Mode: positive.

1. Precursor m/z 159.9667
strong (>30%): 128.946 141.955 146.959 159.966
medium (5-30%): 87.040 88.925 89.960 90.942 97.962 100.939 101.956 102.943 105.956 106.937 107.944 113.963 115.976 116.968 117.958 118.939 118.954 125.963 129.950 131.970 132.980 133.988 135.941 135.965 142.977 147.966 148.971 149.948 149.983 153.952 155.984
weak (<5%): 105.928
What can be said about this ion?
Reads as inorganic or metal-containing ion. Estimated probability 0.80. Retention time: 456 s.

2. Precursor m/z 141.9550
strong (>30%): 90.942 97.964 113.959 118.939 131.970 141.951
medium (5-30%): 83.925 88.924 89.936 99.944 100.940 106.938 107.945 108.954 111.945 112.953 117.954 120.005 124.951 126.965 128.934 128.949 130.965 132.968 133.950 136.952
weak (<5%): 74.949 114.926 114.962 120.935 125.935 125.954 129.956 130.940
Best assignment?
Reads as inorganic or metal-containing ion. Estimated probability 0.80. Retention time: 457 s.

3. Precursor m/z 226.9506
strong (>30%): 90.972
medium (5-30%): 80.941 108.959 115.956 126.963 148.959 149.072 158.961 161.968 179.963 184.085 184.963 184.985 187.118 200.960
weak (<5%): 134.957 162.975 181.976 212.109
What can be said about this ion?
Reads as inorganic or metal-containing ion. Estimated probability 0.80. Retention time: 451 s.

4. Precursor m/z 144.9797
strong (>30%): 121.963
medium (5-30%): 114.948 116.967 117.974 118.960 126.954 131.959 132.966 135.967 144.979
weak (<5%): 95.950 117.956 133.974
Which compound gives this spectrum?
Reads as inorganic or metal-containing ion. Estimated probability 0.80. Retention time: 452 s.

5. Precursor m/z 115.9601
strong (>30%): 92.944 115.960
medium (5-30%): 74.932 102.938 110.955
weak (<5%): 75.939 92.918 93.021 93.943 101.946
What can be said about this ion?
Reads as inorganic or metal-containing ion. Estimated probability 0.80. Retention time: 449 s.

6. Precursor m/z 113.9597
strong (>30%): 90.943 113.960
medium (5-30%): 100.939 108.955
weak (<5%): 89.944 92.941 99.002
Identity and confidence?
Reads as inorganic or metal-containing ion. A better scan would help confirm this. Estimated probability 0.78. Retention time: 452 s.

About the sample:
Organism: Homo sapiens
Acquired on: maXis
Clinical group: healthy
Material: skin
Study: DrugMetabolism
